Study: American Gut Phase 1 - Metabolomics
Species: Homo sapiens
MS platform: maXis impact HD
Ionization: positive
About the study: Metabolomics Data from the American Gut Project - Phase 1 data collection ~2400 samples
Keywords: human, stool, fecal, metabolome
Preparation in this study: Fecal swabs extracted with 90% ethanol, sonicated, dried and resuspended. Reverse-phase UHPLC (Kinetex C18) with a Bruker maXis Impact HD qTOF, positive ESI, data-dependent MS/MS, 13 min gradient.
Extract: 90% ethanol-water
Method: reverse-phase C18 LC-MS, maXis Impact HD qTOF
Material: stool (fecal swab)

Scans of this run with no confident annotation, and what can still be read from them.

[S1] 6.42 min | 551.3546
89.0589 = 2;
109.1021 = 1;
119.0853 = 1 = C9H11+;
121.1013 = 1 = C9H13+;
123.1170 = 1 = C9H15+;
133.0923 = 1;
147.1160 = 2 = C11H15+;
149.1305 = 1;
161.1332 = 1;
175.1467 = 2 = C13H19+;
227.2010 = 2 = C14H27O2+;
231.2101 = 5 = C17H27+;
232.2121 = 1;
291.2289 = 1;
292.2336 = 1;
313.2162 = 2 = C21H29O2+;
373.2349 = 5 = C23H33O4+ (loss of C8H18O4);
411.2729 = 1 = C23H39O6+ (loss of C8H12O2);
431.2817 = 2;
433.2570 = 8 = C25H37O6+ (loss of C6H14O2);
434.2590 = 2;
465.2427 = 1;
472.2892 = 1;
491.2963 = 2 = C28H43O7+ (loss of C3H8O);
493.2749 = 10;
494.2797 = 2;
549.3043 = 2;
551.3544 = 100 = C31H51O8+ precursor
Which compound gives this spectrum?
Best ion formula, uncertain: C31H51O8+. A better scan would help confirm this.

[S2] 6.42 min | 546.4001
85.1029 = 8;
89.0603 = 37;
95.0859 = 7 = C7H11+;
119.0847 = 13 = C9H11+;
121.0642 = 13 = C8H9O+;
133.0859 = 36;
145.1023 = 5;
147.0794 = 6 = C10H11O+;
147.1176 = 6;
161.1313 = 6 = C12H17+;
165.0884 = 16;
175.1459 = 7;
177.1133 = 16;
189.1608 = 6;
231.2097 = 21 = C17H27+;
232.2176 = 5;
247.2054 = 25 = C17H27O+;
261.2214 = 5 = C18H29O+;
291.2332 = 25;
292.2395 = 8;
351.2506 = 7;
403.2310 = 18 = C20H35O8+ (loss of C9H21N);
411.2715 = 15;
471.2983 = 21;
472.3023 = 7;
529.3748 = 72 = C29H53O8+ (loss of NH3);
530.3773 = 24;
546.4006 = 100 = C29H56NO8+ precursor
Which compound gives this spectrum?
Best ion formula, uncertain: C29H56NO8+.

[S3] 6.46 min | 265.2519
79.0547 = 3 = C6H7+ (loss of C12H26O);
81.0699 = 18 = C6H9+ (loss of C12H24O);
83.0856 = 8 = C6H11+ (loss of C12H22O);
85.0648 = 4 = C5H9O+ (loss of C13H24);
85.1016 = 9 = C6H13+ (loss of C12H20O);
95.0859 = 5 = C7H11+ (loss of C11H22O);
97.1008 = 7 = C7H13+ (loss of C11H20O);
105.0738 = 3;
107.0864 = 4;
109.0981 = 4;
110.1034 = 4;
111.1149 = 13;
113.0920 = 3;
121.1025 = 7;
123.1148 = 8;
135.1167 = 13 = C10H15+ (loss of C8H18O);
137.1314 = 12 = C10H17+ (loss of C8H16O);
149.1324 = 15 = C11H17+ (loss of C7H16O);
156.1510 = 4;
163.1480 = 10 = C12H19+ (loss of C6H14O);
164.1533 = 3;
165.1646 = 7;
177.1423 = 3;
177.1666 = 8;
181.1593 = 4 = C12H21O+ (loss of C6H12);
247.2388 = 29;
248.2472 = 8;
265.2514 = 100 = C18H33O+ precursor
What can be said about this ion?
Ion formula C18H33O+; adduct and structure open.

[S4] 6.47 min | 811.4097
89.0602 = 2 = C4H9O2+;
133.0862 = 2 = C6H13O3+;
183.1178 = 2;
185.1304 = 2;
201.1602 = 2;
203.1428 = 2 = C14H19O+;
451.2792 = 4;
509.3226 = 2 = C32H45O5+;
511.3010 = 8 = C31H43O6+;
512.3059 = 2;
571.3252 = 7 = C33H47O8+;
572.3256 = 2;
631.3455 = 6 = C35H51O10+ (loss of C6H12O6);
632.3480 = 2;
691.3682 = 9 = C37H55O12+ (loss of C4H8O4);
692.3678 = 3;
749.4081 = 4 = C40H61O13+ (loss of CH2O3);
750.4086 = 2;
751.3896 = 15 = C39H59O14+ (loss of C2H4O2);
752.3907 = 6;
753.4015 = 3 = C39H61O14+ (loss of C2H2O2);
807.4329 = 4;
807.4966 = 4;
807.9899 = 2;
808.4163 = 3;
808.5242 = 2;
809.4288 = 21;
811.4101 = 100 = C41H63O16+ precursor
Annotation?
Best ion formula, uncertain: C41H63O16+. A better scan would help confirm this.
Ranked candidates for C41H62O16 [M+H]+: CCOCC1C2(C)CCC3C(C)(C(OC(C)=O)C(OC(C)=O)C4(C)C3(O)CC(C)C3OC34C(=O)OC)C2C(OC(C)=O)C(OC(C)=O)C1(COC)C(C)OC(C)=O 5% | CCOCC1(C(C)OC(C)=O)C(OC(C)=O)C(OC(C)=O)C2C(C)(CCC3C2(C)C(OC(C)=O)C(OC(C)=O)C2(C)C3(O)CC(C)C3OC32C(=O)OC)C1COC 5% | something else 90%

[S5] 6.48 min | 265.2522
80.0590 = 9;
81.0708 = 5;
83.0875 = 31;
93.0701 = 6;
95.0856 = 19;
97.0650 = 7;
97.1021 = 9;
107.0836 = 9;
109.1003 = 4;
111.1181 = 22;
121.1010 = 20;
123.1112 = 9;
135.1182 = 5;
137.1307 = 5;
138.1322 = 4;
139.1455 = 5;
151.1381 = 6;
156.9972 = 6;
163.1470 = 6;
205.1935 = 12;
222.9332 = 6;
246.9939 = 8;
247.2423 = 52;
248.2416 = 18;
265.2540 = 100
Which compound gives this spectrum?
Precursor loses H2O to 247.2423. By mass alone: 163.1470 C12H19+, 121.1010 C9H13+, 109.1003 C8H13+, 97.0650 C6H9O+, 95.0856 C7H11+, 93.0701 C7H9+.

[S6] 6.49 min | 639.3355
89.0634 = 3;
119.0849 = 2 = C9H11+;
133.1020 = 4;
135.1179 = 2;
145.0994 = 4;
147.1162 = 3 = C11H15+;
159.1171 = 2 = C12H15+;
173.1311 = 3 = C13H17+;
177.1623 = 2 = C13H21+;
221.1385 = 2 = C10H21O5+;
257.2252 = 8 = C19H29+;
258.2281 = 2;
337.2762 = 3;
339.2308 = 3 = C23H31O2+;
399.2515 = 7 = C23H36NaO4+;
457.2963 = 4 = C28H41O5+ (loss of C3H11NaO7);
459.2709 = 11 = C25H40NaO6+ (loss of C6H12O6);
460.2773 = 3;
517.3147 = 2;
519.2942 = 19;
520.2920 = 4;
521.3104 = 2;
577.3345 = 5 = C30H50NaO9+ (loss of CH2O3);
579.3136 = 39 = C29H48NaO10+ (loss of C2H4O2);
580.3182 = 9;
636.3483 = 2;
637.3566 = 17;
639.3343 = 100 = C31H52NaO12+ precursor
Which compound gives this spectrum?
Best ion formula, uncertain: C31H52NaO12+. A better scan would help confirm this.

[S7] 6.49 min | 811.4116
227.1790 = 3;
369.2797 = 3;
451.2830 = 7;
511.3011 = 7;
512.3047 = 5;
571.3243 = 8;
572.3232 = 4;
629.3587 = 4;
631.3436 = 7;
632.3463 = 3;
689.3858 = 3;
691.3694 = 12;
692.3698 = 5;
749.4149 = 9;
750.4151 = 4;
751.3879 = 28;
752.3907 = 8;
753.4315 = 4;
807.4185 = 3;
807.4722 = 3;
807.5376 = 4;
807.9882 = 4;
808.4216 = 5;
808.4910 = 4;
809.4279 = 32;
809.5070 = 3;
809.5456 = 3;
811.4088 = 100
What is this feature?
Best ion formula, uncertain: C41H63O16+. A better scan would help confirm this.

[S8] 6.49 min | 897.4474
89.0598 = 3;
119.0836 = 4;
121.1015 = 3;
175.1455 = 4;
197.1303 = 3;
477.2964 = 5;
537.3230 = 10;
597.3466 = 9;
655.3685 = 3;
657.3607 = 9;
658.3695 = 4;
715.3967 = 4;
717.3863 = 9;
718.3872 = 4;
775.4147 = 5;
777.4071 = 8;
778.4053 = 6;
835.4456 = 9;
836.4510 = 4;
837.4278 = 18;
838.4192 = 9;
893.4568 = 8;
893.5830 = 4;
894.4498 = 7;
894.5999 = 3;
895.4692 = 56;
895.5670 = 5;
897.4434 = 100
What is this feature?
Best ion formula, uncertain: C43H70NaO18+. A better scan would help confirm this.

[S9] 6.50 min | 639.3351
89.0600 = 4 = C4H9O2+;
119.0862 = 3 = C9H11+;
131.0854 = 3 = C10H11+;
133.1003 = 2 = C10H13+;
145.1001 = 2 = C11H13+;
159.1153 = 2;
161.1278 = 2;
173.1319 = 2 = C13H17+;
175.1446 = 3;
201.1633 = 3 = C15H21+;
257.2278 = 6;
258.2240 = 2;
317.2477 = 2 = C21H33O2+;
339.2226 = 2;
399.2513 = 5 = C23H36NaO4+;
457.2921 = 2;
459.2700 = 9 = C25H40NaO6+ (loss of C6H12O6);
460.2775 = 2;
517.3112 = 3 = C28H46NaO7+ (loss of C3H6O5);
519.2917 = 13;
520.2971 = 6;
577.3335 = 4 = C30H50NaO9+ (loss of CH2O3);
578.3350 = 2;
579.3154 = 22;
580.3193 = 8;
581.3205 = 2;
637.3559 = 13;
639.3359 = 100 = C31H52NaO12+ precursor
Identity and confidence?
Best ion formula, uncertain: C31H52NaO12+. A better scan would help confirm this.

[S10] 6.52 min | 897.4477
171.1131 = 2;
187.1503 = 2;
335.2716 = 2;
477.2972 = 3;
478.3070 = 2;
537.3186 = 8 = C31H46NaO6+;
597.3370 = 10 = C33H50NaO8+;
598.3551 = 3;
657.3599 = 6 = C35H54NaO10+;
658.3705 = 3 = C35H55NaO10+•;
717.3694 = 5;
718.3838 = 5 = C37H59NaO12+•;
775.4215 = 2;
777.4019 = 5;
778.4011 = 3 = C37H62O17+•;
835.4420 = 4 = C42H68NaO15+ (loss of CH2O3);
836.4357 = 2;
837.4236 = 19;
838.4327 = 8;
839.4395 = 2;
893.4779 = 7;
893.5369 = 3;
893.5740 = 3;
894.4581 = 4;
894.5620 = 3;
895.4681 = 26;
895.5733 = 3;
897.4481 = 100 = C43H70NaO18+ precursor
Annotation?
Best ion formula, uncertain: C43H70NaO18+. A better scan would help confirm this.

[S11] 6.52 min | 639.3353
89.0602 = 4 = C4H9O2+;
133.0852 = 3 = C6H13O3+;
133.1016 = 2 = C10H13+;
135.1145 = 2;
145.0990 = 3;
147.1169 = 2 = C11H15+;
149.1342 = 2;
161.1314 = 3 = C12H17+;
173.1337 = 2;
175.1509 = 3;
177.1104 = 2;
201.1658 = 2;
242.2848 = 2;
257.2234 = 4;
258.2286 = 2;
399.2429 = 6;
400.2477 = 2;
459.2676 = 9;
460.2719 = 3;
517.3188 = 2 = C23H49O12+ (loss of C8H3Na);
519.2940 = 14;
520.2948 = 2;
577.3339 = 3 = C30H50NaO9+ (loss of CH2O3);
578.3295 = 2;
579.3123 = 22 = C29H48NaO10+ (loss of C2H4O2);
580.3196 = 7;
637.3543 = 18;
639.3349 = 100 = C31H52NaO12+ precursor
What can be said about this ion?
Best ion formula, uncertain: C31H52NaO12+. A better scan would help confirm this.

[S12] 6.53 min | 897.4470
147.1126 = 2;
173.1320 = 3 = C13H17+;
211.1457 = 3;
477.2936 = 4 = C29H42NaO4+;
535.3390 = 3 = C32H48NaO5+;
537.3219 = 8 = C24H50NaO11+;
538.3190 = 4;
597.3477 = 11;
598.3362 = 3 = C31H50O11+•;
657.3647 = 5;
658.3635 = 4 = C35H55NaO10+•;
715.4045 = 3;
717.3787 = 10 = C37H58NaO12+ (loss of C6H12O6);
718.3948 = 3;
775.4196 = 3;
777.4036 = 10;
778.4005 = 5 = C37H62O17+•;
835.4414 = 7 = C42H68NaO15+ (loss of CH2O3);
837.4282 = 24 = C43H65O16+ (loss of H5NaO2);
838.4321 = 11;
839.4388 = 4;
893.4538 = 4;
893.5815 = 5;
894.4773 = 5;
894.5911 = 5;
895.4689 = 27;
895.6124 = 4;
897.4473 = 100 = C43H70NaO18+ precursor
Which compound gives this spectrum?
Best ion formula, uncertain: C43H70NaO18+. A better scan would help confirm this.

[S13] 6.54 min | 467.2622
83.0847 = 1 = C6H11+;
93.0705 = 1 = C7H9+;
95.0858 = 3 = C7H11+;
107.0853 = 1 = C8H11+;
109.1027 = 2;
121.1013 = 2 = C9H13+;
123.1173 = 4 = C9H15+;
133.0893 = 1;
135.1184 = 2;
149.1264 = 1;
163.1477 = 2 = C12H19+;
179.1428 = 1 = C12H19O+;
205.1956 = 13 = C15H25+;
227.2068 = 1;
271.2375 = 2;
287.1987 = 3 = C17H28NaO2+ (loss of C6H12O6);
290.2632 = 1;
294.3121 = 3;
295.2779 = 2;
347.2171 = 4 = C19H32NaO4+ (loss of C4H8O4);
405.2649 = 2;
407.2395 = 15 = C21H36NaO6+ (loss of C2H4O2);
408.2451 = 2;
448.3074 = 1;
464.3149 = 2;
465.2333 = 1;
465.2854 = 10;
467.2616 = 100 = C23H40NaO8+ precursor
Identity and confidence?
Best ion formula, uncertain: C23H40NaO8+.

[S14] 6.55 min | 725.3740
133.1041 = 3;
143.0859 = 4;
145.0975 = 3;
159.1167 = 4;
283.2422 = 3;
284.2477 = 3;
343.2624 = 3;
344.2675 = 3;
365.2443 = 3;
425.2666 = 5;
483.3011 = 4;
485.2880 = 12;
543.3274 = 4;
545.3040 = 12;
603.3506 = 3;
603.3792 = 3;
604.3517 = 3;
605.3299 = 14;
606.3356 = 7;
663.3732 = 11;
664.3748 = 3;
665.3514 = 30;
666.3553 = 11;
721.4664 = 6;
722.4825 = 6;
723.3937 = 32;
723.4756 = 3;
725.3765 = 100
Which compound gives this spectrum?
Precursor loses C2H4O2 to 665.3514. By mass alone: 159.1167 C12H15+, 143.0859 C11H11+.

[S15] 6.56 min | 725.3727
119.0842 = 3 = C9H11+;
129.0716 = 2;
131.0860 = 3 = C10H11+;
133.0835 = 3;
157.1002 = 2 = C12H13+;
171.1163 = 2 = C13H15+;
177.1113 = 2 = C8H17O4+;
189.1634 = 2 = C14H21+;
283.2411 = 4 = C21H31+;
284.2454 = 3;
425.2657 = 6 = C25H38NaO4+;
483.3063 = 4 = C28H44NaO5+;
485.2855 = 8 = C27H42NaO6+;
543.3297 = 3;
544.3338 = 3;
545.3068 = 9 = C29H46NaO8+ (loss of C6H12O6);
546.3159 = 2;
603.3468 = 3 = C32H52NaO9+ (loss of C3H6O5);
605.3267 = 10 = C31H50NaO10+ (loss of C4H8O4);
606.3345 = 6 = C31H51NaO10+•;
663.3734 = 5 = C34H56NaO11+ (loss of CH2O3);
665.3528 = 26;
666.3548 = 13;
667.3497 = 2;
721.4848 = 3;
722.4727 = 4;
723.3962 = 27;
725.3720 = 100 = C35H58NaO14+ precursor
Identity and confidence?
Best ion formula, uncertain: C35H58NaO14+. A better scan would help confirm this.

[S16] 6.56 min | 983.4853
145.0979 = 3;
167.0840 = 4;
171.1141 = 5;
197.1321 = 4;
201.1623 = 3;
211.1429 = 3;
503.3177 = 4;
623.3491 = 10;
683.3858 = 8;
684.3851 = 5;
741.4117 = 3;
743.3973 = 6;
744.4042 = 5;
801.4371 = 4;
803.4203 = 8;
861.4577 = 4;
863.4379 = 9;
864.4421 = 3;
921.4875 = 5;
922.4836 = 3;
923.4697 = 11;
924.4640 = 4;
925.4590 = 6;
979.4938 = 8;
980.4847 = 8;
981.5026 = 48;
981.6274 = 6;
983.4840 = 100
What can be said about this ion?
Best ion formula, uncertain: C47H76NaO20+. A better scan would help confirm this.

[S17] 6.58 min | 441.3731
95.0855 = 14 = C7H11+;
109.1006 = 18 = C8H13+;
111.0794 = 11 = C7H11O+;
119.0824 = 10;
121.1000 = 18 = C9H13+;
133.1002 = 14 = C10H13+;
147.1161 = 10 = C11H15+;
149.1329 = 16 = C11H17+;
161.1321 = 17 = C12H17+;
163.1481 = 26 = C12H19+;
175.1489 = 12;
177.1675 = 14;
187.1480 = 15 = C14H19+;
189.1636 = 10 = C14H21+;
201.1647 = 15;
203.1780 = 16 = C15H23+;
207.1765 = 12;
215.1801 = 11 = C16H23+;
217.1956 = 15 = C16H25+;
219.1744 = 13 = C15H23O+;
221.1886 = 22 = C15H25O+;
229.1962 = 20;
233.1906 = 12 = C16H25O+;
247.2054 = 9 = C17H27O+ (loss of C13H22O);
423.3640 = 67;
424.3629 = 15;
439.2669 = 22;
441.3713 = 100 = C30H49O2+ precursor
What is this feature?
Ion C30H49O2+, likely [M+H]+ of C30H48O2; structure open.

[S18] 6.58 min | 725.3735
89.0601 = 2 = C4H9O2+;
117.0679 = 3;
119.0854 = 4 = C9H11+;
133.0942 = 3;
135.1166 = 3 = C10H15+;
145.1023 = 3;
147.1175 = 2;
177.1138 = 2;
201.1670 = 3;
213.1637 = 2 = C16H21+;
253.2168 = 5 = C16H29O2+;
283.2383 = 4;
284.2435 = 2;
365.2470 = 2 = C25H33O2+;
425.2684 = 6;
483.3062 = 3 = C28H44NaO5+;
485.2875 = 10 = C27H42NaO6+;
545.3076 = 11 = C29H46NaO8+ (loss of C6H12O6);
546.3044 = 3 = C27H46O11+•;
605.3317 = 12;
606.3353 = 4;
663.3754 = 5;
664.3738 = 2;
665.3508 = 27;
666.3527 = 11;
667.3494 = 3;
723.3949 = 25;
725.3729 = 100 = C35H58NaO14+ precursor
What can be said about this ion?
Best ion formula, uncertain: C35H58NaO14+. A better scan would help confirm this.

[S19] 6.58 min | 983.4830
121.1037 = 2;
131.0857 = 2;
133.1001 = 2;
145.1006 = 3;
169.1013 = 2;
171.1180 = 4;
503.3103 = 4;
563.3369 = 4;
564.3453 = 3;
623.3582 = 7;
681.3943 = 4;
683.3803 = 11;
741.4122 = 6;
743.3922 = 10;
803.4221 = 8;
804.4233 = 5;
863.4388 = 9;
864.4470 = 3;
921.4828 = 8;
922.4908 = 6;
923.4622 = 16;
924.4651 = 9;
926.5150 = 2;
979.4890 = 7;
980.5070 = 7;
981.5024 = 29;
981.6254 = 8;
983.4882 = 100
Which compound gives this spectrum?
Precursor loses C2H4O2 to 923.4622, C6H12O6 to 803.4221. By mass alone: 169.1013 C13H13+, 145.1006 C11H13+, 133.1001 C10H13+, 131.0857 C10H11+.
